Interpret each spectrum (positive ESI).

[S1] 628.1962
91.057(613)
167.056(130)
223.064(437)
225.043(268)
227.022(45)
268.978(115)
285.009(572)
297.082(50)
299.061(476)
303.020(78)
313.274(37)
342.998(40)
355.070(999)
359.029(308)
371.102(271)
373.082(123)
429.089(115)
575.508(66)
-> Likely siloxane background ion. (p = 0.95). Retention 13.1 min.

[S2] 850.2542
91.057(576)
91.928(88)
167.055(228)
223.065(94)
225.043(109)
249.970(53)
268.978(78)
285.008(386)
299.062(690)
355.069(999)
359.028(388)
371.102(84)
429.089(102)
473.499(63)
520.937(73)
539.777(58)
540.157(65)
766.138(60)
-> Likely siloxane background ion. (p = 0.95). Retention 15.4 min.

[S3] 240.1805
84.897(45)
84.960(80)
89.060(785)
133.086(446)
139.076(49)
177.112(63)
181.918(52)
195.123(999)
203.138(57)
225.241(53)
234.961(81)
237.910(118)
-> [M+NH4]+ of C10H22O5, probably 3,6,9,12-Tetraoxatetradecan-1-ol, CCOCCOCCOCCOCCO. Class: Organooxygen compounds. (p = 0.71). Retention 16.3 min.
Structure candidates for C10H22O5 [M+NH4]+, most likely first: 3,6,9,12-Tetraoxatetradecan-1-ol, CCOCCOCCOCCOCCO: 71%; none of these: 29%
Assigned peaks: 195.123 C8H19O5+; 177.112 C8H17O4+; 89.060 C4H9O2+

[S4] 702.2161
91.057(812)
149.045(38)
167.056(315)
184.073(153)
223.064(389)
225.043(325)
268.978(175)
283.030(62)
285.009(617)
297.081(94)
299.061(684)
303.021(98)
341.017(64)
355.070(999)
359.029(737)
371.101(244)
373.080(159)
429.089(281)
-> Likely siloxane background ion. (p = 0.95). Retention 13.1 min.

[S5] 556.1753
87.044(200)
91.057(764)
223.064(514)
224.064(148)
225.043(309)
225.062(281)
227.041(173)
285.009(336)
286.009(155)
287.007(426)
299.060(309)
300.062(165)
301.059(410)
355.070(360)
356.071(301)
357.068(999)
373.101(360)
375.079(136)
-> Small ions: 87.044 C4H7O2+. Retention 13.1 min.

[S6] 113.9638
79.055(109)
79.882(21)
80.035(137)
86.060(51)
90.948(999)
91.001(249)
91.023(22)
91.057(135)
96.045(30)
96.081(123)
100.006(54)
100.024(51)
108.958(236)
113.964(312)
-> No confident match or formula. Retention 16.0 min.

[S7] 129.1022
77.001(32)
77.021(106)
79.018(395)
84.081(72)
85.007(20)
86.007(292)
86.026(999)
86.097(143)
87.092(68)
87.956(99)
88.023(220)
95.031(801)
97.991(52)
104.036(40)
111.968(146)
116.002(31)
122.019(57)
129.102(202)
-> Losses from the precursor: HNCO to 86.097. Small ions: 87.092 C4H11N2+, 86.097 C5H12N+, 84.081 C5H10N+. Retention 15.5 min.

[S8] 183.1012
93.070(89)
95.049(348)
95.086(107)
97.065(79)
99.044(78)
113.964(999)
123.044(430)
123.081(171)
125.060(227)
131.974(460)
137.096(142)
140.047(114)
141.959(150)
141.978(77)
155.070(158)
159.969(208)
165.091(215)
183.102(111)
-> C10H15O3+; most likely C10H14O3 as [M+H]+. No structure assigned. (p = 0.81). Retention 16.8 min.
Assigned peaks: 183.102 C10H15O3+ (precursor); 165.091 C10H13O2+; 155.070 C8H11O3+; 137.096 C9H13O+; 125.060 C7H9O2+; 123.081 C8H11O+; 123.044 C7H7O2+; 99.044 C5H7O2+; 97.065 C6H9O+; 95.086 C7H11+; 95.049 C6H7O+; 93.070 C7H9+

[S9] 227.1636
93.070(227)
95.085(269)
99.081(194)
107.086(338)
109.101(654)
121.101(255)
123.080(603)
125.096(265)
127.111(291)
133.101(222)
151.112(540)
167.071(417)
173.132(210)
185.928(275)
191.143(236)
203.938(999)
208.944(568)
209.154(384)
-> C13H23O3+; most likely C13H22O3 as [M+H]+. No structure assigned. (p = 0.88). Retention 16.7 min.
Assigned peaks: 209.154 C13H21O2+; 191.143 C13H19O+; 173.132 C13H17+; 151.112 C10H15O+; 133.101 C10H13+; 127.111 C8H15O+; 125.096 C8H13O+; 123.080 C8H11O+; 121.101 C9H13+; 109.101 C8H13+; 107.086 C8H11+; 99.081 C6H11O+; 95.085 C7H11+; 93.070 C7H9+

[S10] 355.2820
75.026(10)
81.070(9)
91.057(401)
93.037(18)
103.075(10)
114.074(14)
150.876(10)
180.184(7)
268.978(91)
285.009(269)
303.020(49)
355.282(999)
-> Ion formula C19H40NaO4+; adduct and structure open. Another ion of the same compound would help confirm this. Retention 13.1 min.

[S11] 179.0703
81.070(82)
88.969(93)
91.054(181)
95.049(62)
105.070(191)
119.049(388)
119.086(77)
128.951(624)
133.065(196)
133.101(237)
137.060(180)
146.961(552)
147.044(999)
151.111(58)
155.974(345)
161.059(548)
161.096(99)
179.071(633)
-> C10H11O3+; most likely C10H10O3 as [M+H]+. No structure assigned. Class: Phenols. (p = 0.89). Retention 16.3 min.
Assigned peaks: 179.071 C10H11O3+ (precursor); 161.059 C10H9O2+; 147.044 C9H7O2+; 137.060 C8H9O2+; 133.065 C9H9O+; 119.049 C8H7O+; 105.070 C8H9+; 95.049 C6H7O+; 91.054 C7H7+; 81.070 C6H9+

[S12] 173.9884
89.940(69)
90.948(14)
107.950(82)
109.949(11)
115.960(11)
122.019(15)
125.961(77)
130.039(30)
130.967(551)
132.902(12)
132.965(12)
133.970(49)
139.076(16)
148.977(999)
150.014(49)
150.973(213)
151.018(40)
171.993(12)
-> Likely inorganic or metal-containing ion. (p = 0.80). Retention 16.1 min.

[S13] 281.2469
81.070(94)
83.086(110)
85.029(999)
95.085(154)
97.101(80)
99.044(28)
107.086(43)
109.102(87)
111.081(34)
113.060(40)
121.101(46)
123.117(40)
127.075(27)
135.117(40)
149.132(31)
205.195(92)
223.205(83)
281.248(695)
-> C18H33O2+; most likely C18H32O2 as [M+H]+. No structure assigned. (p = 0.83). Retention 13.0 min.
Structure candidates for C18H32O2 [M+H]+, most likely first: CCCCCCCCCCCCC1CC(=O)C=C(C)O1 (in silico): 14%; 5,5-dihexylcyclohexane-1,3-dione, CCCCCCC1(CCCCCC)CC(=O)CC(=O)C1: 4%; none of these: 82%
Assigned peaks: 281.248 C18H33O2+ (precursor); 223.205 C15H27O+; 205.195 C15H25+; 121.101 C9H13+; 113.060 C6H9O2+; 109.102 C8H13+; 107.086 C8H11+; 97.101 C7H13+; 95.085 C7H11+; 85.029 C4H5O2+; 83.086 C6H11+; 81.070 C6H9+

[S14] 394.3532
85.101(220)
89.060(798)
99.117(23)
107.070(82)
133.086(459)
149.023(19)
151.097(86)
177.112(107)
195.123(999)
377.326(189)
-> C21H48NO5+; most likely C21H44O5 as [M+NH4]+. No structure assigned. Class: Organooxygen compounds. A better scan would help confirm this. (p = 0.91). Retention 12.8 min.
Structure candidates for C21H44O5 [M+NH4]+, most likely first: 2-[2-[2-(2-tridecoxyethoxy)ethoxy]ethoxy]ethanol, CCCCCCCCCCCCCOCCOCCOCCOCCO: 12%; 2-[2-[2-(2-tridecan-7-yloxyethoxy)ethoxy]ethoxy]ethanol, CCCCCCC(CCCCCC)OCCOCCOCCOCCO: 6%; CCCCCCCCCCCC(C)OCCOCCOCCOCCO (in silico): 4%; none of these: 78%
Assigned peaks: 377.326 C21H45O5+; 195.123 C8H19O5+; 151.097 C6H15O4+; 107.070 C4H11O3+; 85.101 C6H13+

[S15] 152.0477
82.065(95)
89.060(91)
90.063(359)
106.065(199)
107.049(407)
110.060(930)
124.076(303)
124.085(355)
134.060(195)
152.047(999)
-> Small ions: 89.060 C4H9O2+. Retention 17.0 min.

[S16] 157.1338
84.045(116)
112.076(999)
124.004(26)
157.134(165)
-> C8H17N2O+; most likely C8H16N2O as [M+H]+. No structure assigned. (p = 0.90). Retention 14.7 min.
Structure candidates for C8H16N2O [M+H]+, most likely first: N-[3-(dimethylamino)propyl]prop-2-enamide, C=CC(=O)NCCCN(C)C: 40%; none of these: 60%
Assigned peaks: 157.134 C8H17N2O+ (precursor); 112.076 C6H10NO+; 84.045 C4H6NO+

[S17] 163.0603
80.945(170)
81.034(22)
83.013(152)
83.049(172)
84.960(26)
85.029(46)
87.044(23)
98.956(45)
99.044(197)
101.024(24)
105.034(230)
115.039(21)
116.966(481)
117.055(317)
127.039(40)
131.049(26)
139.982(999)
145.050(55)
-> Ion formula C6H11O5+; adduct and structure open. Much of the strong signal is not assigned to this ion. Retention 17.0 min.

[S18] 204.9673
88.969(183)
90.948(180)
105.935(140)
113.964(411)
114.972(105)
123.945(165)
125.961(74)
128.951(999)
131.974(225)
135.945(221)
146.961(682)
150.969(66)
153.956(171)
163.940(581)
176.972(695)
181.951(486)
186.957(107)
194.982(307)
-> Likely inorganic or metal-containing ion. (p = 0.80). Retention 15.5 min.

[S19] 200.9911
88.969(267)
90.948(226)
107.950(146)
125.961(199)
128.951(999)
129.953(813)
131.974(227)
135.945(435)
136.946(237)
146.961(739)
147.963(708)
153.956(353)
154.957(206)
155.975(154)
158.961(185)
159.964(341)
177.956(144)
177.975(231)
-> Likely inorganic or metal-containing ion. (p = 0.80). Retention 15.5 min.

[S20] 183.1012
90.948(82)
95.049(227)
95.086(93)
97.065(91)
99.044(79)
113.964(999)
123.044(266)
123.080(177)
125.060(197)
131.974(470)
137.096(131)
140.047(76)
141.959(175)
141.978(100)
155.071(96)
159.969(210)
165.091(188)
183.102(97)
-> C10H15O3+; most likely C10H14O3 as [M+H]+. No structure assigned. Much of the strong signal is not assigned to this ion. Retention 16.2 min.

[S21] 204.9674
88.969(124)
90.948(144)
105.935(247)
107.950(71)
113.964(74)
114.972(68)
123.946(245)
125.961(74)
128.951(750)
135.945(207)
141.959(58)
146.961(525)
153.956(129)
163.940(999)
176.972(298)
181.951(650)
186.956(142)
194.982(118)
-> Likely inorganic or metal-containing ion. (p = 0.80). Retention 16.2 min.

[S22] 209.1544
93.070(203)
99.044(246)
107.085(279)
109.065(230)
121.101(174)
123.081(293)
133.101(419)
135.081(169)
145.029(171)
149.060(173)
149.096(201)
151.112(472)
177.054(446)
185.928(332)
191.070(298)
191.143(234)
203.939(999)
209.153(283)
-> Ion formula C13H21O2+; adduct and structure open. (p = 0.99). Retention 16.4 min.
Assigned peaks: 209.153 C13H21O2+ (precursor); 191.143 C13H19O+; 151.112 C10H15O+; 149.096 C10H13O+; 135.081 C9H11O+; 133.101 C10H13+; 123.081 C8H11O+; 121.101 C9H13+; 109.065 C7H9O+; 107.085 C8H11+; 99.044 C5H7O2+; 93.070 C7H9+

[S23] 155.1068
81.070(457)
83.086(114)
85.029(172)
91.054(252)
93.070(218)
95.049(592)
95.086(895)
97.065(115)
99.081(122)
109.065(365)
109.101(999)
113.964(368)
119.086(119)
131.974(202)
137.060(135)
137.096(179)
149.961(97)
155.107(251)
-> C9H15O2+; most likely C9H14O2 as [M+H]+. No structure assigned. (p = 0.79). Retention 16.6 min.
Assigned peaks: 155.107 C9H15O2+ (precursor); 137.096 C9H13O+; 119.086 C9H11+; 109.101 C8H13+; 109.065 C7H9O+; 99.081 C6H11O+; 97.065 C6H9O+; 95.086 C7H11+; 95.049 C6H7O+; 93.070 C7H9+; 91.054 C7H7+; 85.029 C4H5O2+; 83.086 C6H11+; 81.070 C6H9+

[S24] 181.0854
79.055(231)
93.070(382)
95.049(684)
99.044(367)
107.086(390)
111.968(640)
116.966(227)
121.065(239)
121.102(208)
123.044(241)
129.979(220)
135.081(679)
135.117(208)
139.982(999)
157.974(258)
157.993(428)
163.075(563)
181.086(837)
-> Losses from the precursor: H2O to 163.075, CH2O2 to 135.081, C2H4O2 to 121.065, C2H2O3 to 107.086. Small ions: 121.102 C9H13+, 93.070 C7H9+, 79.055 C6H7+. Retention 16.4 min.

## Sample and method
This injection: blank injection
